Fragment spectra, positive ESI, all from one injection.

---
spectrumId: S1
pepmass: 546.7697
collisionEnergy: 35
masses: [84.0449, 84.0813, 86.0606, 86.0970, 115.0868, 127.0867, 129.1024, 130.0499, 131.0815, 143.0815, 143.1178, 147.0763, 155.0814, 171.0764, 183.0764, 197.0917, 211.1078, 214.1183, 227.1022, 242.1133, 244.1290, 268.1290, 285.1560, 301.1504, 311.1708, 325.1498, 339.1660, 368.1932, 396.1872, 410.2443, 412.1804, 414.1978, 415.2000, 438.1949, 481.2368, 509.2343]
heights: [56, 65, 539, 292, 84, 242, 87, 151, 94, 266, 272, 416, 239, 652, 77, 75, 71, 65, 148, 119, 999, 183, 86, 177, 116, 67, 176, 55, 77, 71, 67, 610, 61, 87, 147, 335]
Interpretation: By mass alone: 171.0764 C7H11N2O3+, 155.0814 C7H11N2O2+, 147.0763 C5H11N2O3+, 143.1178 C7H15N2O+, 143.0815 C6H11N2O2+, 131.0815 C5H11N2O2+, 130.0499 C5H8NO3+, 129.1024 C6H13N2O+, 127.0867 C6H11N2O+, 115.0868 C5H11N2O+, 86.0970 C5H12N+, 86.0606 C4H8NO+, 84.0813 C5H10N+, 84.0449 C4H6NO+.

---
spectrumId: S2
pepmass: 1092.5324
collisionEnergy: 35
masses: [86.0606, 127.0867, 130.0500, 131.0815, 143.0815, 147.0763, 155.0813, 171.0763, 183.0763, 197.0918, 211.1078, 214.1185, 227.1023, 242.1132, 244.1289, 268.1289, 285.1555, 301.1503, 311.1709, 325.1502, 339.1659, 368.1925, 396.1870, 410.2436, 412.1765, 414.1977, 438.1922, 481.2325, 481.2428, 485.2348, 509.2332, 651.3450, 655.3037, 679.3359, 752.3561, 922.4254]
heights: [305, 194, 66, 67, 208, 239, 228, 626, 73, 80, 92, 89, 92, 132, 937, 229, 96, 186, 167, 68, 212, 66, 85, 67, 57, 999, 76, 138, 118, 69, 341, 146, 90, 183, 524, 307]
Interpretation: By mass alone: 171.0763 C7H11N2O3+, 155.0813 C7H11N2O2+, 147.0763 C5H11N2O3+, 143.0815 C6H11N2O2+, 131.0815 C5H11N2O2+, 130.0500 C5H8NO3+, 127.0867 C6H11N2O+, 86.0606 C4H8NO+.

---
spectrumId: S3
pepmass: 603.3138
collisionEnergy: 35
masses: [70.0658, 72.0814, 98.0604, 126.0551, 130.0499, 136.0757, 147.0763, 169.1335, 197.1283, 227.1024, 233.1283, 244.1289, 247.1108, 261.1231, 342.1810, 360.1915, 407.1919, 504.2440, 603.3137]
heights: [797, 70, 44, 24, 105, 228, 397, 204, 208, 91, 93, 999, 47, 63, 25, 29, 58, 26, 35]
assignment: ["C4H8N+", "C4H10N+", "C5H8NO+", null, "C5H8NO3+", "C8H10NO+", "C5H11N2O3+", "C9H17N2O+", "C10H17N2O2+", "C10H15N2O4+", "C13H17N2O2+", "C10H18N3O4+", null, "C14H17N2O3+", null, null, "C19H27N4O6+ (loss of C10H16N2O2)", null, "C29H43N6O8+ precursor"]
Interpretation: Likely CC(C)C(N)C(=O)N1CCCC1C(=O)NC(Cc1ccc(O)cc1)C(=O)N1CCCC1C(=O)NC(CCC(N)=O)C(=O)O or a close isomer (C29H42N6O8, [M+H]+). Class: Polypeptides. Estimated probability 0.78.
Possible structures for C29H42N6O8 [M+H]+ (probability): CC(C)C(N)C(=O)N1CCCC1C(=O)NC(Cc1ccc(O)cc1)C(=O)N1CCCC1C(=O)NC(CCC(N)=O)C(=O)O (0.78); none of these (0.22)

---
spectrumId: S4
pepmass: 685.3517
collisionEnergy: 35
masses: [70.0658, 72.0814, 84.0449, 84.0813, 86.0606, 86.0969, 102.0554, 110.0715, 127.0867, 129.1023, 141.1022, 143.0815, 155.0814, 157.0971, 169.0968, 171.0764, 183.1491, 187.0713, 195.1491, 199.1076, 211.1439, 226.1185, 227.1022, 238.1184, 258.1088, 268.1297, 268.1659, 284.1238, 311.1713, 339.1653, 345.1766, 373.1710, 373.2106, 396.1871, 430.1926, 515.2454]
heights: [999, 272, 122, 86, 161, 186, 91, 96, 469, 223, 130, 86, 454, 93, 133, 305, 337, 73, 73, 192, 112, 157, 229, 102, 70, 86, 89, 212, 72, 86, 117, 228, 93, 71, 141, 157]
assignment: ["C4H8N+", "C4H10N+", "C4H6NO+", "C5H10N+", "C4H8NO+", "C5H12N+", "C4H8NO2+", "C5H8N3+", "C6H11N2O+", "C6H13N2O+", "C7H13N2O+", "C6H11N2O2+", "C7H11N2O2+", "C7H13N2O2+", "C8H13N2O2+", "C7H11N2O3+", "C10H19N2O+", "C7H11N2O4+", "C11H19N2O+", "C9H15N2O3+", "C11H19N2O2+", "C10H16N3O3+", "C10H15N2O4+", "C11H16N3O3+", "C10H16N3O5+", "C12H18N3O4+", "C13H22N3O3+", "C12H18N3O5+", null, "C14H27O9+", null, null, "C17H25N8O2+", "C16H30NO10+", null, "C21H35N6O9+ (loss of C8H14N2O2)"]
Interpretation: Ion formula probably C29H49N8O11+. Another ion of the same compound would help confirm this. Estimated probability 0.87.

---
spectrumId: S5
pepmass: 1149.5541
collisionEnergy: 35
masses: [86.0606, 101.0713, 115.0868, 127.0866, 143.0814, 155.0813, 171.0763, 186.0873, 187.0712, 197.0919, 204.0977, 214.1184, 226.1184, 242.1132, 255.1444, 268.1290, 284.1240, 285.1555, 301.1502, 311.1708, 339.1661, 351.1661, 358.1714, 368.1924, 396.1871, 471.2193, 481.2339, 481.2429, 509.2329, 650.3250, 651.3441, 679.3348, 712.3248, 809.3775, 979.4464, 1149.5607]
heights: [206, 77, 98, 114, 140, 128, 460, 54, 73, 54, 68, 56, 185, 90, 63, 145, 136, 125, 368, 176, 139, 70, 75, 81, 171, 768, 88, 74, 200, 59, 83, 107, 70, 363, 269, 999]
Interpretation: By mass alone: 171.0763 C7H11N2O3+, 155.0813 C7H11N2O2+, 143.0814 C6H11N2O2+, 127.0866 C6H11N2O+, 115.0868 C5H11N2O+, 101.0713 C4H9N2O+, 86.0606 C4H8NO+.

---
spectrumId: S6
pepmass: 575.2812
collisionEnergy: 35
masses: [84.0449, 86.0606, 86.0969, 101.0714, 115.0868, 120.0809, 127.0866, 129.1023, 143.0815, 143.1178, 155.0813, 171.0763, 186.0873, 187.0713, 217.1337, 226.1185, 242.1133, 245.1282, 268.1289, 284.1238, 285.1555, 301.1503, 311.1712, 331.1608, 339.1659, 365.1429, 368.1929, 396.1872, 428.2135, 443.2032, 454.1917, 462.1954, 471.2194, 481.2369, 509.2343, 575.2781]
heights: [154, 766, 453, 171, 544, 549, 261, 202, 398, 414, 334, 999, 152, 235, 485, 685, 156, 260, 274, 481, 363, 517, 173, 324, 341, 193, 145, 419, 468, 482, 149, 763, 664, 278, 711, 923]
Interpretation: By mass alone: 171.0763 C7H11N2O3+, 155.0813 C7H11N2O2+, 143.1178 C7H15N2O+, 143.0815 C6H11N2O2+, 129.1023 C6H13N2O+, 127.0866 C6H11N2O+, 120.0809 C8H10N+, 115.0868 C5H11N2O+, 101.0714 C4H9N2O+, 86.0969 C5H12N+, 86.0606 C4H8NO+, 84.0449 C4H6NO+.

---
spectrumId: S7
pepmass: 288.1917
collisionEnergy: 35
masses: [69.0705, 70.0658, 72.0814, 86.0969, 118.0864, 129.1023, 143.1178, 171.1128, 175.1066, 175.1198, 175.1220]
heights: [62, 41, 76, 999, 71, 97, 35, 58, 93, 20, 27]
assignment: ["C5H9+", "C4H8N+", "C4H10N+", "C5H12N+", "C5H12NO2+ (loss of C8H14N2O2)", "C6H13N2O+ (loss of C7H13NO3)", null, "C8H15N2O2+ (loss of C5H11NO2)", null, null, null]
Interpretation: [M+H]+ of C13H25N3O4; a weak lead is Ile-Gly-Val, CCC(C)C(N)C(=O)NCC(=O)NC(C(=O)O)C(C)C or something close to it. Class: Polypeptides. Estimated probability 0.57.
Possible structures for C13H25N3O4 [M+H]+ (probability): Ile-Gly-Val, CCC(C)C(N)C(=O)NCC(=O)NC(C(=O)O)C(C)C (0.57); Leu-Gly-Val, CC(C)CC(N)C(=O)NCC(=O)NC(C(=O)O)C(C)C (0.06); none of these (0.37)

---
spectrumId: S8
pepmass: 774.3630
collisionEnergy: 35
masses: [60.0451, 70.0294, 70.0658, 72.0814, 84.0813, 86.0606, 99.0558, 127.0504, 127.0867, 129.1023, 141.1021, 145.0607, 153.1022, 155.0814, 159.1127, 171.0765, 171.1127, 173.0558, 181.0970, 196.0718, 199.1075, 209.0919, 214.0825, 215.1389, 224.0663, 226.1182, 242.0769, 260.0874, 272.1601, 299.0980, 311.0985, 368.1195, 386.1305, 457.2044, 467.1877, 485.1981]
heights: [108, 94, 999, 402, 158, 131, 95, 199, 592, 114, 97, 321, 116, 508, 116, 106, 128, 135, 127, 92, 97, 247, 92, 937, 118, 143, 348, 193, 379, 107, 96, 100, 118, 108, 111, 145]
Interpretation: By mass alone: 173.0558 C6H9N2O4+, 171.1127 C8H15N2O2+, 171.0765 C7H11N2O3+, 159.1127 C7H15N2O2+, 155.0814 C7H11N2O2+, 153.1022 C8H13N2O+, 145.0607 C5H9N2O3+, 141.1021 C7H13N2O+, 129.1023 C6H13N2O+, 127.0867 C6H11N2O+, 127.0504 C5H7N2O2+, 99.0558 C4H7N2O+, 86.0606 C4H8NO+, 84.0813 C5H10N+.

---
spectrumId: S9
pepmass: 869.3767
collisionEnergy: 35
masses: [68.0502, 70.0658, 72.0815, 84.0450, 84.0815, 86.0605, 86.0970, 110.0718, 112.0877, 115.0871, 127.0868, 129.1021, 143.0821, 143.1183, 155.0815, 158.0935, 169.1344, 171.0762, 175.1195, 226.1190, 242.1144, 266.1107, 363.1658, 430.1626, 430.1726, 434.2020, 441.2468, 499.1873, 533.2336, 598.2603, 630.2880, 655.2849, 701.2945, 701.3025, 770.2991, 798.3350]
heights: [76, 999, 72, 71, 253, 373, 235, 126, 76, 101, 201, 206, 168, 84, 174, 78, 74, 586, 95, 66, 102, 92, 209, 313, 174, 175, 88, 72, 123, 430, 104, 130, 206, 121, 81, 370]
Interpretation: By mass alone: 171.0762 C7H11N2O3+, 155.0815 C7H11N2O2+, 143.1183 C7H15N2O+, 143.0821 C6H11N2O2+, 129.1021 C6H13N2O+, 127.0868 C6H11N2O+, 115.0871 C5H11N2O+, 110.0718 C5H8N3+, 86.0970 C5H12N+, 86.0605 C4H8NO+.

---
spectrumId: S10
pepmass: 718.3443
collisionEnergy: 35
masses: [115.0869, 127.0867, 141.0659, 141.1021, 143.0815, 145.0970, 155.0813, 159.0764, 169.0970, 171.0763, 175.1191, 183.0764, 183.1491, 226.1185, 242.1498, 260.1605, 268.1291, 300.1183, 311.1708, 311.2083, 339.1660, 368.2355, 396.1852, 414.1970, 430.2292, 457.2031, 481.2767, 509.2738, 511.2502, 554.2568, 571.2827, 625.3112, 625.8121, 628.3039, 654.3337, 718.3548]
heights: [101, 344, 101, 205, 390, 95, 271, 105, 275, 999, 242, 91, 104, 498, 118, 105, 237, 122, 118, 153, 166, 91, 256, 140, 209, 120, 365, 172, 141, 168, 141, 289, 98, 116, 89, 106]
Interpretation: By mass alone: 171.0763 C7H11N2O3+, 169.0970 C8H13N2O2+, 159.0764 C6H11N2O3+, 155.0813 C7H11N2O2+, 145.0970 C6H13N2O2+, 143.0815 C6H11N2O2+, 141.1021 C7H13N2O+, 141.0659 C6H9N2O2+, 127.0867 C6H11N2O+, 115.0869 C5H11N2O+. Tentative formulas, best first: C39H52N5O4S2+, score 0.12.

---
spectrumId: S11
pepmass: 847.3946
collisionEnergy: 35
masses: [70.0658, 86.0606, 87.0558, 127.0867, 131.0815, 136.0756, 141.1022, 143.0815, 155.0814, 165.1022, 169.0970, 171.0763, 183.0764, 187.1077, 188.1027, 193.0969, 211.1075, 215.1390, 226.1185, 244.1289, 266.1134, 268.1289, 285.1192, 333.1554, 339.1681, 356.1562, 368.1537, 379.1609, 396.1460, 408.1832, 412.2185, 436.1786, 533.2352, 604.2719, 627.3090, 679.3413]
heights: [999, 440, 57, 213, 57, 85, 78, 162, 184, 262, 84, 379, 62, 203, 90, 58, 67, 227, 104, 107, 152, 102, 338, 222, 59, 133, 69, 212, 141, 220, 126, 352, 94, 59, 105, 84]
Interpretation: By mass alone: 171.0763 C7H11N2O3+, 169.0970 C8H13N2O2+, 165.1022 C9H13N2O+, 155.0814 C7H11N2O2+, 143.0815 C6H11N2O2+, 141.1022 C7H13N2O+, 136.0756 C8H10NO+, 131.0815 C5H11N2O2+, 127.0867 C6H11N2O+, 87.0558 C3H7N2O+, 86.0606 C4H8NO+.

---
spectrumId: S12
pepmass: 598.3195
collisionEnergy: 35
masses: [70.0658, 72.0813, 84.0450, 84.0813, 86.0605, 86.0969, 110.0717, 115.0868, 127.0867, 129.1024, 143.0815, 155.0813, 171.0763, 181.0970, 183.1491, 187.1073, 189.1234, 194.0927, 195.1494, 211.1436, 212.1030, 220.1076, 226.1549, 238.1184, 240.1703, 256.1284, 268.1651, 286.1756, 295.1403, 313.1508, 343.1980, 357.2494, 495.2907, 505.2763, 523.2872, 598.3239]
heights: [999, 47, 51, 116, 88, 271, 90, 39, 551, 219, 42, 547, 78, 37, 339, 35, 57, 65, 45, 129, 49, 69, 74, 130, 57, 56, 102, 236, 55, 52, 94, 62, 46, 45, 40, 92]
assignment: ["C4H8N+", "C4H10N+", "C4H6NO+", "C5H10N+", "C4H8NO+", "C5H12N+", "C5H8N3+", null, "C6H11N2O+", "C6H13N2O+", "C6H11N2O2+", "C7H11N2O2+", "C7H11N2O3+", null, "C10H19N2O+", null, "C8H17N2O3+", "C9H12N3O2+", "C11H19N2O+", "C11H19N2O2+", "C9H14N3O3+", "C11H14N3O2+", "C11H20N3O2+", "C11H16N3O3+", "C12H22N3O2+", null, "C13H22N3O3+", "C13H24N3O4+", "C13H19N4O4+", "C13H21N4O5+", "C15H27N4O5+", "C17H33N4O4+", null, "C24H37N6O6+ (loss of C2H7NO3)", null, "C26H44N7O9+ precursor"]
Interpretation: Ion C26H44N7O9+, likely [M+H]+ of C26H43N7O9; structure open. Class: Polypeptides. Estimated probability 0.88.

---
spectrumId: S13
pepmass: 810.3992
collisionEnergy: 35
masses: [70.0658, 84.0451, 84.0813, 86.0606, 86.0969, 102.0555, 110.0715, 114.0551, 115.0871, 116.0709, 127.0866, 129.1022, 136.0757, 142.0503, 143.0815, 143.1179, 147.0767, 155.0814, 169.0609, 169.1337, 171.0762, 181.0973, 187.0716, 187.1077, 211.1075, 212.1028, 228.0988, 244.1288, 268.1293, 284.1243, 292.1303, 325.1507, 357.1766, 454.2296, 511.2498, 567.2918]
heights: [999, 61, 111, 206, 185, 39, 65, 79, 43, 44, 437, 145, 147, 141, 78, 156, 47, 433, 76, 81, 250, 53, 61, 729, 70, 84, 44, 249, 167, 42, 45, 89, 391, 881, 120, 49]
assignment: ["C4H8N+", "C4H6NO+", "C5H10N+", "C4H8NO+", "C5H12N+", null, "C5H8N3+", "C5H8NO2+", "C5H11N2O+", "C5H10NO2+", "C6H11N2O+", "C6H13N2O+", "C8H10NO+", "C6H8NO3+", "C6H11N2O2+", "C7H15N2O+", "C5H11N2O3+", "C7H11N2O2+", "C7H9N2O3+", "C9H17N2O+", "C7H11N2O3+", "C9H13N2O2+", "C7H11N2O4+", "C8H15N2O3+", "C10H15N2O3+", "C9H14N3O3+", null, "C10H18N3O4+", "C12H18N3O4+", "C12H18N3O5+", null, null, null, null, null, null]
Interpretation: Ion formula probably C35H56N9O13+. Estimated probability 0.56.

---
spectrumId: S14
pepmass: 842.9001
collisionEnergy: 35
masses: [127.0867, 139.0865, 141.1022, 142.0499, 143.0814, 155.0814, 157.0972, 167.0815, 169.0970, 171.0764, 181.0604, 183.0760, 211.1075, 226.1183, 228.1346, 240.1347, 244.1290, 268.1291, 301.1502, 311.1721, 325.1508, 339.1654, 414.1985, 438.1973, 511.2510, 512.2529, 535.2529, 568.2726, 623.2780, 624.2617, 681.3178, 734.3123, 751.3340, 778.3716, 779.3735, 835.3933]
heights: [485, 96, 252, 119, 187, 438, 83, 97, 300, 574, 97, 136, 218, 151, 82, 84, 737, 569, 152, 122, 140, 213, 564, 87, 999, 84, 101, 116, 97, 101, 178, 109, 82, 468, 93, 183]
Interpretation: By mass alone: 171.0764 C7H11N2O3+, 169.0970 C8H13N2O2+, 167.0815 C8H11N2O2+, 157.0972 C7H13N2O2+, 155.0814 C7H11N2O2+, 143.0814 C6H11N2O2+, 142.0499 C6H8NO3+, 141.1022 C7H13N2O+, 139.0865 C7H11N2O+, 127.0867 C6H11N2O+.

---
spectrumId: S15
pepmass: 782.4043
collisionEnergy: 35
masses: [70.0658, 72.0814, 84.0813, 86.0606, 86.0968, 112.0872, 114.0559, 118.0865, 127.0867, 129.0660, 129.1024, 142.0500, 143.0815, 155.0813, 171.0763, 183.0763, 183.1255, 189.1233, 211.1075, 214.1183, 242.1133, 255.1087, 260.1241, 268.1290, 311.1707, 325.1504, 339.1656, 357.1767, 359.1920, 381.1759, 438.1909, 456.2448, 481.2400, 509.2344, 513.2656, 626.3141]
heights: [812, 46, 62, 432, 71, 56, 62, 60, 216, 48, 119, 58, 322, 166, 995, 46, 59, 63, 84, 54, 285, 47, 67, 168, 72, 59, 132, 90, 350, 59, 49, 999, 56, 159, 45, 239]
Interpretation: By mass alone: 171.0763 C7H11N2O3+, 155.0813 C7H11N2O2+, 143.0815 C6H11N2O2+, 142.0500 C6H8NO3+, 129.1024 C6H13N2O+, 127.0867 C6H11N2O+, 118.0865 C5H12NO2+, 112.0872 C5H10N3+, 86.0968 C5H12N+, 86.0606 C4H8NO+, 84.0813 C5H10N+.

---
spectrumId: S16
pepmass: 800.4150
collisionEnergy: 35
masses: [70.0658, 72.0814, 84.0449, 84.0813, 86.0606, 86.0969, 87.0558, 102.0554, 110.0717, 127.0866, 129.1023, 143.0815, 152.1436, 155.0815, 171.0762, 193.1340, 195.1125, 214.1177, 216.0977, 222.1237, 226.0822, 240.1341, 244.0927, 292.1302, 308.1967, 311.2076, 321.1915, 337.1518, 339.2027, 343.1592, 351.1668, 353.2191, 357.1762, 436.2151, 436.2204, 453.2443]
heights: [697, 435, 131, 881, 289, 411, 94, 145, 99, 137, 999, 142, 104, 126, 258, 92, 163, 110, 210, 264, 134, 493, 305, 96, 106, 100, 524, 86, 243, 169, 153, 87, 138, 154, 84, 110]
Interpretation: By mass alone: 171.0762 C7H11N2O3+, 155.0815 C7H11N2O2+, 152.1436 C10H18N+, 143.0815 C6H11N2O2+, 129.1023 C6H13N2O+, 127.0866 C6H11N2O+, 110.0717 C5H8N3+, 102.0554 C4H8NO2+, 87.0558 C3H7N2O+, 86.0969 C5H12N+, 86.0606 C4H8NO+, 84.0813 C5H10N+, 84.0449 C4H6NO+.
